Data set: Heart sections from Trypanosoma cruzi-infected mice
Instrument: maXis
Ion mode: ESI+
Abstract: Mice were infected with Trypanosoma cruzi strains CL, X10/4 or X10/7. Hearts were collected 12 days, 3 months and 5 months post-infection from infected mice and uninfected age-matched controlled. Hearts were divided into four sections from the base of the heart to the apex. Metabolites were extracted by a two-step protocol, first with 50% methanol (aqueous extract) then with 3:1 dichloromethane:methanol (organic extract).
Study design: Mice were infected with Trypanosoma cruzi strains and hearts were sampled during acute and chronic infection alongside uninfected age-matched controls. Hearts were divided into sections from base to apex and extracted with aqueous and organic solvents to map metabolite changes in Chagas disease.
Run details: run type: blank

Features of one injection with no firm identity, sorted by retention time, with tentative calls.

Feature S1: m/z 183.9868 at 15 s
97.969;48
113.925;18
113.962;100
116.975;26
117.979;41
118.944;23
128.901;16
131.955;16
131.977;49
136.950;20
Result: Reads as inorganic or metal-containing ion. This scan alone may not settle the call. Confidence 0.78.

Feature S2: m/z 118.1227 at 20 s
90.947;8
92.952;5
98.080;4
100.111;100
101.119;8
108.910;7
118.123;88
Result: Ion C6H16NO+, likely [M+H]+ of C6H15NO; structure open. This scan alone may not settle the call. Confidence 0.90.
Structure candidates for C6H15NO [M+H]+, most likely first: N,N-Diethylethanolamine, CCN(CC)CCO, p=34%; none of these, p=66%
Peak assignments: 118.123 = precursor; 100.111 = C6H14N+ (loss of H2O)

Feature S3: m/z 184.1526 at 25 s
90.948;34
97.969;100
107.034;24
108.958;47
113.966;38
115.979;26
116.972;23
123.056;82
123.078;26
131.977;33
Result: Reads as inorganic or metal-containing ion. This scan alone may not settle the call. Confidence 0.78.

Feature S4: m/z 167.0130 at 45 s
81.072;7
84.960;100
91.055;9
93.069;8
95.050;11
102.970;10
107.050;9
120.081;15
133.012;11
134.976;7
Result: Likely calcium adduct ion: CaC5H7N2O2+. This scan alone may not settle the call. Confidence 0.86.

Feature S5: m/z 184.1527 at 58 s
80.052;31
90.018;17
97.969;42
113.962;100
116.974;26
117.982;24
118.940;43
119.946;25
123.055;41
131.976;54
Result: Reads as inorganic or metal-containing ion. This scan alone may not settle the call. Confidence 0.78.

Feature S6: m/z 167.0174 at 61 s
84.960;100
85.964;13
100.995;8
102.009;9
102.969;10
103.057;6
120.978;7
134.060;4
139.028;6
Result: Reads as inorganic or metal-containing ion. Confidence 0.80.

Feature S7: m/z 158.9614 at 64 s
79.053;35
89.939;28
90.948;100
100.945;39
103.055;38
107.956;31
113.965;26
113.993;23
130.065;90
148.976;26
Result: Reads as inorganic or metal-containing ion. This scan alone may not settle the call. Confidence 0.77.

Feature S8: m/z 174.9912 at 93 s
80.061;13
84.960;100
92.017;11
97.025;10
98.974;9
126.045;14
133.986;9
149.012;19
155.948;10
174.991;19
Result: Reads as inorganic or metal-containing ion. This scan alone may not settle the call. Confidence 0.75.

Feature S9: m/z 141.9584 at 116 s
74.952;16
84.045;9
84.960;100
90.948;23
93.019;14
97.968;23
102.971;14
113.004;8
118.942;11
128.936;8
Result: Reads as inorganic or metal-containing ion. This scan alone may not settle the call. Confidence 0.77.

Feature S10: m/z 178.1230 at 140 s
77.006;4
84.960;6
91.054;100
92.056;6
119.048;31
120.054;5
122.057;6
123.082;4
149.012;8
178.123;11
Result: Composition C11H16NO+; not identified further. This scan alone may not settle the call. Confidence 0.97.
Peak assignments: 178.123 = precursor; 119.048 = C8H7O+ (loss of C3H9N); 91.054 = C7H7+ (loss of C4H9NO)

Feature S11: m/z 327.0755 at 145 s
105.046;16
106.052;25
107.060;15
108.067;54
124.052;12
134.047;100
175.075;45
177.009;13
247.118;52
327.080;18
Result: Ranked ion formulas (unconfirmed): C12H15N4O5S+ (score 0.39, explains 90%). Neutral losses: SO3 to 247.118.

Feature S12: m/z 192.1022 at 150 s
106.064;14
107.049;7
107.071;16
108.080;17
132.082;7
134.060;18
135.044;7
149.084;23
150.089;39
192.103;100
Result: Composition C11H14NO2+; not identified further. Likely class: Pyridines and derivatives. Confidence 1.00.
Peak assignments: 192.103 = precursor; 135.044 = C8H7O2+ (loss of C3H7N); 134.060 = C8H8NO+ (loss of C3H6O); 132.082 = C9H10N+ (loss of C2H4O2); 108.080 = C7H10N+ (loss of C4H4O2); 107.049 = C7H7O+ (loss of C4H7NO); 106.064 = C7H8N+ (loss of C4H6O2)

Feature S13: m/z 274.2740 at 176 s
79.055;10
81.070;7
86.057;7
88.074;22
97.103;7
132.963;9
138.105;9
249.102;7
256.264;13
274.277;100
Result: Composition C16H36NO2+; not identified further. This scan alone may not settle the call.

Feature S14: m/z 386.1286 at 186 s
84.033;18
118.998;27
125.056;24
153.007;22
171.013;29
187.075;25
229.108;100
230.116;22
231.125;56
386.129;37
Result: Ion C18H20N5O3S+, likely [M+H]+ of C18H19N5O3S; structure open. This scan alone may not settle the call. Confidence 0.92.
Peak assignments: 386.129 = precursor; 231.125 = C12H15N4O+; 229.108 = C12H13N4O+; 187.075 = C12H11O2+

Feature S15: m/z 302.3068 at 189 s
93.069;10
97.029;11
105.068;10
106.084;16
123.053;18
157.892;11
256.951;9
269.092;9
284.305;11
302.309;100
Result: Tentative composition C18H40NO2+. This scan alone may not settle the call.

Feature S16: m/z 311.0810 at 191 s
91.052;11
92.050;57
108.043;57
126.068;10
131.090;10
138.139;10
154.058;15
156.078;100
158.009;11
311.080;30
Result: [M+H]+ of C12H14N4O4S, probably Sulfadimethoxine, COc1cc(NS(=O)(=O)c2ccc(N)cc2)nc(OC)n1. Likely class: Benzene and substituted derivatives. Confidence 0.80.
Structure candidates for C12H14N4O4S [M+H]+, most likely first: Sulfadimethoxine, COc1cc(NS(=O)(=O)c2ccc(N)cc2)nc(OC)n1, p=80%; Sulfadoxine, COc1ncnc(NS(=O)(=O)c2ccc(N)cc2)c1OC, p=9%; sulphamoprine, COc1cc(OC)nc(NS(=O)(=O)c2ccc(N)cc2)n1, p=7%; none of these, p=4%
Peak assignments: 311.080 = precursor; 156.078 = C6H10N3O2+ from *Nc1cc(OC)nc(OC)n1; 92.050 = C6H6N+ from *c1ccc(N)cc1; 91.052 = C2H7N2O2+

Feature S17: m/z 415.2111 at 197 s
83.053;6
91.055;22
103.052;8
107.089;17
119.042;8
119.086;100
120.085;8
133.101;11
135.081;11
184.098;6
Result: Ion C24H31O6+, likely [M+H]+ of C24H30O6; structure open. Confidence 0.70.
Peak assignments: 135.081 = C9H11O+; 133.101 = C10H13+; 119.086 = C9H11+; 91.055 = C7H7+

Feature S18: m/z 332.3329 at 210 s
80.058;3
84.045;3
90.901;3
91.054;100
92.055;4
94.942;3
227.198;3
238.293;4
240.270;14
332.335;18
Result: [M]+ of C23H42N; probably Benzyl-dimethyl-tetradecylammonium, CCCCCCCCCCCCCC[N+](C)(C)Cc1ccccc1 or a near isomer. Likely class: Benzene and substituted derivatives. Confidence 0.88.
Structure candidates for C23H42N [M]+, most likely first: Benzyl-dimethyl-tetradecylammonium, CCCCCCCCCCCCCC[N+](C)(C)Cc1ccccc1, p=88%; none of these, p=12%
Peak assignments: 332.335 = precursor; 240.270 = C16H34N+ (loss of C7H8); 91.054 = C7H7+

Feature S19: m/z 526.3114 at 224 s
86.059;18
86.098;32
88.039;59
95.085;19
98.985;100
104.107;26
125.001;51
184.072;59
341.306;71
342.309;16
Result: Probably LPS 18:0, C24H48NO9P, as [M+H]+. Confidence 0.81.
Peak assignments: 341.306 = C21H41O3+; 184.072 = C5H15NO4P+; 125.001 = C2H6O4P+; 104.107 = C5H14NO+; 98.985 = H4O4P+; 95.085 = C7H11+; 88.039 = C3H6NO2+; 86.059 = C4H8NO+

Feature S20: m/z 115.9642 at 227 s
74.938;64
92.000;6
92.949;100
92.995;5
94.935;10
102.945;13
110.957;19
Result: Reads as inorganic or metal-containing ion. Confidence 0.80.

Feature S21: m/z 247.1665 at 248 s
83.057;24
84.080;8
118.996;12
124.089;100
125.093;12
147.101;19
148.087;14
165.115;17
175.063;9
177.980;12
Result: Composition C12H19N6+; not identified further. This scan alone may not settle the call. Much of the strong signal is not assigned to this ion.

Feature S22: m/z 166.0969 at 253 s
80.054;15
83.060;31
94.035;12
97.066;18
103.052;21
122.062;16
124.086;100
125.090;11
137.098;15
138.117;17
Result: Ion C8H12N3O+, likely [M+H]+ of C8H11N3O; structure open. This scan alone may not settle the call. Confidence 0.80.
Structure candidates for C8H11N3O [M+H]+, most likely first: 1-(1,4,5,7-tetrahydropyrazolo[5,4-c]pyridin-6-yl)ethanone, CC(=O)N1CCc2cn[nH]c2C1, p=12%; none of these, p=88%
Peak assignments: 124.086 = C6H10N3+ (loss of C2H2O); 97.066 = C6H9O+ (loss of C2H3N3); 83.060 = C4H7N2+ (loss of C4H5NO)

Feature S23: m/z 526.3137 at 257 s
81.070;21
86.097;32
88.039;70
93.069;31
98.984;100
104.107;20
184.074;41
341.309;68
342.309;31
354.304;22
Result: A weak lead: LPS 18:0, C24H48NO9P, [M+H]+. Confidence 0.58.
Peak assignments: 354.304 = C21H40NO3+; 184.074 = C5H15NO4P+; 104.107 = C5H14NO+; 98.984 = H4O4P+; 93.069 = C7H9+; 88.039 = C3H6NO2+; 86.097 = C5H12N+; 81.070 = C6H9+

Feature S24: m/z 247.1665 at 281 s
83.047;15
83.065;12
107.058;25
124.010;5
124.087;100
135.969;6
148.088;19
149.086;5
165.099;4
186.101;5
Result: Tentative composition C12H19N6+. Confidence 0.74.
Peak assignments: 186.101 = C11H12N3+ (loss of CH7N3); 148.088 = C8H10N3+ (loss of C4H9N3); 124.087 = C6H10N3+

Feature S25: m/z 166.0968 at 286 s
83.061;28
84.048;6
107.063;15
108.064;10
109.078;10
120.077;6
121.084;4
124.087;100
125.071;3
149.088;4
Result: Ion C8H12N3O+, likely [M+H]+ of C8H11N3O; structure open. This scan alone may not settle the call. Confidence 0.80.
Peak assignments: 124.087 = C6H10N3+ (loss of C2H2O); 83.061 = C4H7N2+ (loss of C4H5NO)

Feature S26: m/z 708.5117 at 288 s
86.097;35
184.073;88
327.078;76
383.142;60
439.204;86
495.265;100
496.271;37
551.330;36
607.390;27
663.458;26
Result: Neutral losses: C2H7N to 663.458. Fragments with one fitting formula: 86.097 C5H12N+.

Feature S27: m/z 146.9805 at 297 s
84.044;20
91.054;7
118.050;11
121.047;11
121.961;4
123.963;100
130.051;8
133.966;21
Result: Reads as inorganic or metal-containing ion. This scan alone may not settle the call. Confidence 0.73.

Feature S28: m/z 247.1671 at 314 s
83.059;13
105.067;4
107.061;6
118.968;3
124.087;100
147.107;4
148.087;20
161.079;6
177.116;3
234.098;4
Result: Tentative composition C12H19N6+. Confidence 0.74.
Peak assignments: 148.087 = C8H10N3+ (loss of C4H9N3); 124.087 = C6H10N3+; 107.061 = C6H7N2+; 83.059 = C4H7N2+

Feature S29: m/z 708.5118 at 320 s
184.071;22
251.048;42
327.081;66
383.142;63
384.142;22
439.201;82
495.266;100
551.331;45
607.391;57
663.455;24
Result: Neutral losses: C2H7N to 663.455.

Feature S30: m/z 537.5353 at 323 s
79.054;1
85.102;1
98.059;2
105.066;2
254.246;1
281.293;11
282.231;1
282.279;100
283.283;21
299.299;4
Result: [M+H]+ of C34H68N2O2; a weak lead is N-[2-(hexadecanoylamino)ethyl]hexadecanamide, CCCCCCCCCCCCCCCC(=O)NCCNC(=O)CCCCCCCCCCCCCCC or something close to it. Likely class: Fatty Acyls. Confidence 0.67.
Structure candidates for C34H68N2O2 [M+H]+, most likely first: N-[2-(hexadecanoylamino)ethyl]hexadecanamide, CCCCCCCCCCCCCCCC(=O)NCCNC(=O)CCCCCCCCCCCCCCC, p=67%; none of these, p=33%
Peak assignments: 282.279 = C18H36NO+; 281.293 = C18H37N2+
